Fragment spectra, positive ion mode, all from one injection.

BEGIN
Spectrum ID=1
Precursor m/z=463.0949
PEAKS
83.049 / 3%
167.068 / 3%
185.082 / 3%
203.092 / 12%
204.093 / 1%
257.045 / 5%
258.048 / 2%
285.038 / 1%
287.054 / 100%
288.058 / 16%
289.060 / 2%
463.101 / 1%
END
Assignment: C21H19O12+; most likely C21H18O12 as [M+H]+. No structure assigned. Class: Flavonoids. Elutes at 6.0 min.
Peak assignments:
- m/z 257.045 C14H9O5+
- m/z 287.054 C15H11O6+
Structure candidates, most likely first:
- Scutellarein-7-glucuronide, O=C(O)C1OC(Oc2cc3oc(-c4ccc(O)cc4)cc(=O)c3c(O)c2O)C(O)C(O)C1O as [M+H]+ 0.26
- O=C(O)C1OC(Oc2cc3c(O)cc(O)cc3[o+]c2-c2ccc(O)c(O)c2)C(O)C(O)C1O as [M]+ 0.04
- something else 0.70

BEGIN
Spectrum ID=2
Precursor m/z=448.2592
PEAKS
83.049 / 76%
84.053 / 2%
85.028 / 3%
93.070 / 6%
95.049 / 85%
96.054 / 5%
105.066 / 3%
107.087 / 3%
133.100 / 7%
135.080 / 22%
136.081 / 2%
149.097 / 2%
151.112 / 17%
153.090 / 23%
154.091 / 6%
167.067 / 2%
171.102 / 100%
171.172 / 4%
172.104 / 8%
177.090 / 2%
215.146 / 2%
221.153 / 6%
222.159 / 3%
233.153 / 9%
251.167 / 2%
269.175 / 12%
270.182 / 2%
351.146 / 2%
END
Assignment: Fragments with one fitting formula: 151.112 C10H15O+, 93.070 C7H9+. Elutes at 6.2 min.

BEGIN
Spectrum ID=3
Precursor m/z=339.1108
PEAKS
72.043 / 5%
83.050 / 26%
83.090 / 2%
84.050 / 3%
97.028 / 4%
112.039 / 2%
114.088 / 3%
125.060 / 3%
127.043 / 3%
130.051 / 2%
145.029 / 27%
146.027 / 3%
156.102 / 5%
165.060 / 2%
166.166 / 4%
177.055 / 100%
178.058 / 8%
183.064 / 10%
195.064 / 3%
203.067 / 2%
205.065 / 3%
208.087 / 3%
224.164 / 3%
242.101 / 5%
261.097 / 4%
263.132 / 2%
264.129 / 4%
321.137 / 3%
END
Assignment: Tentatively COc1cc(C=CC(=O)OC2C(O)OC(CO)C(O)C2O)ccc1O or a related isomer (C16H20O9, [M+H-H2O]+). Class: Cinnamic acids and derivatives. Elutes at 6.7 min.
Peak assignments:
- m/z 83.050 C5H7O+
- m/z 97.028 C5H5O2+
- m/z 145.029 C9H5O2+
- m/z 177.055 C10H9O3+
- m/z 183.064 C9H11O4+

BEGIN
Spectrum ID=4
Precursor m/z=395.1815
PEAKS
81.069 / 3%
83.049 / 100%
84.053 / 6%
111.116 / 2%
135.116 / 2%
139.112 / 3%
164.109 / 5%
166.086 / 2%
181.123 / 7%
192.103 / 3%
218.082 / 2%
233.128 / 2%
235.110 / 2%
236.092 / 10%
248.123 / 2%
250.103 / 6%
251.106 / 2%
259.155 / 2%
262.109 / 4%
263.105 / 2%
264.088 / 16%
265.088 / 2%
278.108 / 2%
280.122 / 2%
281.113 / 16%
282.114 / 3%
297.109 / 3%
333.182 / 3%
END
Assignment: Ranked ion formulas (unconfirmed): C19H27N2O7+ (91% of fragment height). Elutes at 7.0 min.

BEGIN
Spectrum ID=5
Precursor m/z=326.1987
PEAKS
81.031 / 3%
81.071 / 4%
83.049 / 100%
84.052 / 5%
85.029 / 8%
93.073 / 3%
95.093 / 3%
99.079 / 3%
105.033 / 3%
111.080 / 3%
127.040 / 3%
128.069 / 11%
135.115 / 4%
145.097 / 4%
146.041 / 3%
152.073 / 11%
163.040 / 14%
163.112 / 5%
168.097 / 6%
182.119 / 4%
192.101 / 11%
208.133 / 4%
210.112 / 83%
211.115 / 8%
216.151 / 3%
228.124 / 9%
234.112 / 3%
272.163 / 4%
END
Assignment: Ranked ion formulas (unconfirmed): C17H28NO5+ (74% of fragment height). Under C17H28NO5+: fragment formulas: 228.124 C11H18NO4+, 210.112 C11H16NO3+, 208.133 C12H18NO2+, 192.101 C11H14NO2+, 163.112 C11H15O+, 163.040 C9H7O3+, 135.115 C10H15+, 128.069 C6H10NO2+, 85.029 C4H5O2+, 83.049 C5H7O+. Elutes at 6.9 min.

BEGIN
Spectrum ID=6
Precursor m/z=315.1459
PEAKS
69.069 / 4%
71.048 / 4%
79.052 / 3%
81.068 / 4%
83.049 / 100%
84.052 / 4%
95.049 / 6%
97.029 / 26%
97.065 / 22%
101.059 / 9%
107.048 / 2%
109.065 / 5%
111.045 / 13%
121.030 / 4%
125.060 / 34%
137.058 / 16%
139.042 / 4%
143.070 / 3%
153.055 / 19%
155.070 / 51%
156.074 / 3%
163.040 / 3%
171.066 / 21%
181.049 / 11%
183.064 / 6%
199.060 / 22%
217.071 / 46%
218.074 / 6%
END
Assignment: Ion formula probably C15H23O7+. Elutes at 6.5 min.
Peak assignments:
- m/z 71.048 C4H7O+
- m/z 83.049 C5H7O+
- m/z 95.049 C6H7O+
- m/z 97.029 C5H5O2+
- m/z 97.065 C6H9O+
- m/z 101.059 C5H9O2+
- m/z 109.065 C7H9O+
- m/z 111.045 C6H7O2+
- m/z 125.060 C7H9O2+
- m/z 137.058 C8H9O2+
- m/z 153.055 C8H9O3+
- m/z 155.070 C8H11O3+
- m/z 171.066 C8H11O4+
- m/z 181.049 C9H9O4+
- m/z 183.064 C9H11O4+
- m/z 199.060 C9H11O5+
- m/z 217.071 C9H13O6+ (C6H10O lost)

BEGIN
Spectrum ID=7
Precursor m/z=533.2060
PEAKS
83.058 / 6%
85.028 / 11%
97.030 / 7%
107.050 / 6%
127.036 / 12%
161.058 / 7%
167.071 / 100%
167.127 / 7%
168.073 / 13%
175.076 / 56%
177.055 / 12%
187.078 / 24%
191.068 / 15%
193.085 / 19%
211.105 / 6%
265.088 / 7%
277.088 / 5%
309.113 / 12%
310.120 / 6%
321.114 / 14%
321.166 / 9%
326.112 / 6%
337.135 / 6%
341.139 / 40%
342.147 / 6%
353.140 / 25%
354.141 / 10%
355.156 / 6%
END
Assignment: Tentatively COc1cc(C2Oc3c(OC)cc(C=CCO)cc3C2COC2OC(CO)C(O)C(O)C2O)cc(OC)c1O or a related isomer (C27H34O12, [M+H-H2O]+). Class: 2-arylbenzofuran flavonoids. Elutes at 6.3 min.
Peak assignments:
- m/z 85.028 C4H5O2+
- m/z 107.050 C7H7O+
- m/z 161.058 C10H9O2+
- m/z 167.071 C9H11O3+
- m/z 175.076 C11H11O2+
- m/z 177.055 C10H9O3+
- m/z 193.085 C11H13O3+
- m/z 265.088 C17H13O3+
- m/z 277.088 C18H13O3+
- m/z 309.113 C19H17O4+
- m/z 321.114 C20H17O4+
- m/z 341.139 C20H21O5+
- m/z 353.140 C21H21O5+

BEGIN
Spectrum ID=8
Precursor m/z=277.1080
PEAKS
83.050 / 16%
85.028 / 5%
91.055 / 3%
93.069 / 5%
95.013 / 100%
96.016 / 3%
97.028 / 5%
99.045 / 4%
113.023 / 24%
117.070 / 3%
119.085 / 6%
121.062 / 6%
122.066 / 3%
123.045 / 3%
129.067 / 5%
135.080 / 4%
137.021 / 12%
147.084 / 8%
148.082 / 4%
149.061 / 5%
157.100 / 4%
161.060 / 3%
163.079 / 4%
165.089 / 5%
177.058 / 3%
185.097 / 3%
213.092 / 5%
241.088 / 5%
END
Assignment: C15H17O5+; most likely C15H16O5 as [M+H]+. No structure assigned. Elutes at 6.8 min.
Peak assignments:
- m/z 83.050 C5H7O+
- m/z 85.028 C4H5O2+
- m/z 93.069 C7H9+
- m/z 95.013 C5H3O2+
- m/z 97.028 C5H5O2+
- m/z 99.045 C5H7O2+
- m/z 113.023 C5H5O3+
- m/z 119.085 C9H11+
- m/z 165.089 C10H13O2+
- m/z 213.092 C14H13O2+ (CH2O2 + H2O lost)

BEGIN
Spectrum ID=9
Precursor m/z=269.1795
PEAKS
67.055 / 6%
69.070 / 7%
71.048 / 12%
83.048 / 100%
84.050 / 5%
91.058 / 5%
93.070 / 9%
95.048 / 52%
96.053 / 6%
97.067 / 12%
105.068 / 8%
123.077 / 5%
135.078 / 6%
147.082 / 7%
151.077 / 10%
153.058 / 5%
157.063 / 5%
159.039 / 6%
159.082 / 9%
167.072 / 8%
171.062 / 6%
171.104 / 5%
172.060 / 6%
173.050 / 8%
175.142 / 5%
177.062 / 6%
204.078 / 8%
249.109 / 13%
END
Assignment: Fragments with one fitting formula: 93.070 C7H9+, 69.070 C5H9+, 67.055 C5H7+. Elutes at 6.2 min.

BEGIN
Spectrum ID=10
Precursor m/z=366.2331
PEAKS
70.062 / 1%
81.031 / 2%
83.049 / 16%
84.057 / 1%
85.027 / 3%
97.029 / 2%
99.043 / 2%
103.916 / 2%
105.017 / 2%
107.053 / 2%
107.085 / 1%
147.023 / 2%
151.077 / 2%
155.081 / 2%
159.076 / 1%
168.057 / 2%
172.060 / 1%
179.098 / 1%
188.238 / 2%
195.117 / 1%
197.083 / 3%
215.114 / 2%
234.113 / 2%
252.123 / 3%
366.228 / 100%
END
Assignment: Fragments with one fitting formula: 105.017 C3H5O4+, 97.029 C5H5O2+. Elutes at 6.4 min.

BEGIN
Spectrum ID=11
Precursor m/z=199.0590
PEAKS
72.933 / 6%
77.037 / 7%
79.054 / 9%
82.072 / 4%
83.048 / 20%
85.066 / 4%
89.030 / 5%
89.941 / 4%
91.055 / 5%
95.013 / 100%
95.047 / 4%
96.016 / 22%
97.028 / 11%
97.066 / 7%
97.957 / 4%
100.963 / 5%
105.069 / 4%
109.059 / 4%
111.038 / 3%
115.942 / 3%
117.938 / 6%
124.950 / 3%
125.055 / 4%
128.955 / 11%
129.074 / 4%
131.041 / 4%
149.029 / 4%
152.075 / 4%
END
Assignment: Ranked ion formulas (unconfirmed): C7H12NaO5+ (62% of fragment height). Fragments with one fitting formula: 97.066 C6H9O+, 95.013 C5H3O2+. Elutes at 6.6 min.

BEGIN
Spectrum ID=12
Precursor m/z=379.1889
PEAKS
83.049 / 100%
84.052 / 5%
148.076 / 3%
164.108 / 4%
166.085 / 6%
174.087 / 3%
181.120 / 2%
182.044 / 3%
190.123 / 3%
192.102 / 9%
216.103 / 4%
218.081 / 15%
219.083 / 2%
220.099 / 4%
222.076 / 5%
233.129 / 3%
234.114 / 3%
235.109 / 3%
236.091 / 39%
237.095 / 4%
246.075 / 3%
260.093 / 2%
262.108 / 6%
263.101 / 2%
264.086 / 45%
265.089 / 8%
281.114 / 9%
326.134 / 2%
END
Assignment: Ranked ion formulas (unconfirmed): C19H27N2O6+ (85% of fragment height). Elutes at 6.9 min.

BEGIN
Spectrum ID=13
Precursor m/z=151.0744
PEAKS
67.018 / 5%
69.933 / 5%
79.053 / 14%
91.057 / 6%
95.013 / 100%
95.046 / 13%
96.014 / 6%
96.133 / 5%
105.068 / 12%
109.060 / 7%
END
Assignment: Ion formula probably C9H11O2+. Elutes at 6.6 min.
Peak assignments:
- m/z 67.018 C4H3O+ (C5H8O lost)
- m/z 79.053 C6H7+ (C3H4O2 lost)
- m/z 95.013 C5H3O2+ (C4H8 lost)
- m/z 105.068 C8H9+ (CH2O2 lost)
Structure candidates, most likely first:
- 1-(furan-2-yl)-3-methylbut-2-en-1-one, CC(C)=CC(=O)c1ccco1 as [M+H]+ 0.12
- 4-Ipomeanol, CC(O)CCC(=O)c1ccoc1 as [M+H-H2O]+ 0.05
- something else 0.83

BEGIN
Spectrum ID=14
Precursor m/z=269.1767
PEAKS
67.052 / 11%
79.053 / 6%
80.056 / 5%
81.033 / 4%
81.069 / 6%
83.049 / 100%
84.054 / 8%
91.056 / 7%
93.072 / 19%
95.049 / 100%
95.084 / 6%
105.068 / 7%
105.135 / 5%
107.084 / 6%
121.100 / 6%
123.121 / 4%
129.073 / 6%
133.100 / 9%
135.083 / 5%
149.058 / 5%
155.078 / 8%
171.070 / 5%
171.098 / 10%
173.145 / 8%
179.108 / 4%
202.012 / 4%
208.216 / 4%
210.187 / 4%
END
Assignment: Ion formula probably C15H25O4+. Elutes at 6.2 min.
Peak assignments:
- m/z 79.053 C6H7+
- m/z 81.033 C5H5O+
- m/z 81.069 C6H9+
- m/z 83.049 C5H7O+
- m/z 95.049 C6H7O+
- m/z 95.084 C7H11+
- m/z 107.084 C8H11+
- m/z 121.100 C9H13+
- m/z 133.100 C10H13+
- m/z 179.108 C11H15O2+ (C4H10O2 lost)

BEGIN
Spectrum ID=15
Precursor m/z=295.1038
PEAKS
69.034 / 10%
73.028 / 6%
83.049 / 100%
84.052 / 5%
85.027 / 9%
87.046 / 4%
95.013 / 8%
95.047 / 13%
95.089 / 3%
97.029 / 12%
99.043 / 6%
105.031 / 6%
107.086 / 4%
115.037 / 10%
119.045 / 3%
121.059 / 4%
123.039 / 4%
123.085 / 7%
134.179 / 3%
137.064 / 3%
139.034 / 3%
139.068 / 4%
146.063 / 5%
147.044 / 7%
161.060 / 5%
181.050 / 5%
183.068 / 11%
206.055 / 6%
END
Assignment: Neutral losses: C6H12O6 to 115.037. Fragments with one fitting formula: 97.029 C5H5O2+, 95.013 C5H3O2+, 73.028 C3H5O2+. Elutes at 6.6 min.

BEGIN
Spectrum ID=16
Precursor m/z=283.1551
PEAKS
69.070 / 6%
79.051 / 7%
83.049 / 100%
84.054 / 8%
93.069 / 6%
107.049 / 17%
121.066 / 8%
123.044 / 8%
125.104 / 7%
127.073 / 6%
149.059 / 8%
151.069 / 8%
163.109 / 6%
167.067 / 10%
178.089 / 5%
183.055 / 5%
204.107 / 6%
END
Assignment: Ion formula probably C15H23O5+. Elutes at 6.6 min.
Peak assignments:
- m/z 69.070 C5H9+
- m/z 83.049 C5H7O+
- m/z 93.069 C7H9+
- m/z 107.049 C7H7O+
- m/z 123.044 C7H7O2+
- m/z 149.059 C9H9O2+

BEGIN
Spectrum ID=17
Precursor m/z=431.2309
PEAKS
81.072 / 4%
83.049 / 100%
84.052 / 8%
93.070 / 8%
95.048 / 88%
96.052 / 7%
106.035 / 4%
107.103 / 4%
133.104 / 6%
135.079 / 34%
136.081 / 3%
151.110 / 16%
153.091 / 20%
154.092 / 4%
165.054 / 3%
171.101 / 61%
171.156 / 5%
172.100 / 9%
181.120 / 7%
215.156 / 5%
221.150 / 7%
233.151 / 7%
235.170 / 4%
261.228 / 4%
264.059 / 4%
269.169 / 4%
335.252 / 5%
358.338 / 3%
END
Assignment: Fragments with one fitting formula: 93.070 C7H9+. Elutes at 6.2 min.

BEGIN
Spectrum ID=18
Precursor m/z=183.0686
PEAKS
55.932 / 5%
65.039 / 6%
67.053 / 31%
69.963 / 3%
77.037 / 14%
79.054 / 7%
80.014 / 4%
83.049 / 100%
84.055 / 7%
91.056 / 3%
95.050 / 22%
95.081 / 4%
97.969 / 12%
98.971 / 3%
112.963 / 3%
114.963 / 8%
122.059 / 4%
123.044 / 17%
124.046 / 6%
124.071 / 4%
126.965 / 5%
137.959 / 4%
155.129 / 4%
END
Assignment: Ranked ion formulas (unconfirmed): C10H7N4+ (46% of fragment height). Fragments with one fitting formula: 65.039 C5H5+. Elutes at 7.0 min.

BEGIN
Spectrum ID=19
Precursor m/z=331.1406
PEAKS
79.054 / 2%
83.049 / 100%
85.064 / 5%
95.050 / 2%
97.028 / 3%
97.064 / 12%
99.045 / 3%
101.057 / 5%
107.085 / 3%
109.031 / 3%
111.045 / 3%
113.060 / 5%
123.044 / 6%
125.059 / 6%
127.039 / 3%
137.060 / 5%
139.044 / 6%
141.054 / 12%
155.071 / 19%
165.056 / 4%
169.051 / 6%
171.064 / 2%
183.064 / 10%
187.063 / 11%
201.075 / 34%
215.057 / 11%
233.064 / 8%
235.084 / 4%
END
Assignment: Ion formula probably C15H23O8+. This spectrum alone may not be enough to confirm it. Elutes at 6.1 min.
Peak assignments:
- m/z 83.049 C5H7O+
- m/z 85.064 C5H9O+
- m/z 97.064 C6H9O+
- m/z 113.060 C6H9O2+
- m/z 123.044 C7H7O2+
- m/z 125.059 C7H9O2+
- m/z 137.060 C8H9O2+
- m/z 141.054 C7H9O3+
- m/z 155.071 C8H11O3+
- m/z 183.064 C9H11O4+
- m/z 201.075 C9H13O5+
- m/z 233.064 C9H13O7+ (C6H10O lost)

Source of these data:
The study covers: Myoporeae, Eremophila, Bontia daphnoides, Myoporum
MS platform: micrOTOF-Q II
Study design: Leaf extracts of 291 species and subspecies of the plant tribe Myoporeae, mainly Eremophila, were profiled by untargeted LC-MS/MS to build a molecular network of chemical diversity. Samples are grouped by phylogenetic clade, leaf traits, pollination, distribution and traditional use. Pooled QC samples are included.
Material: leaf extract
Project: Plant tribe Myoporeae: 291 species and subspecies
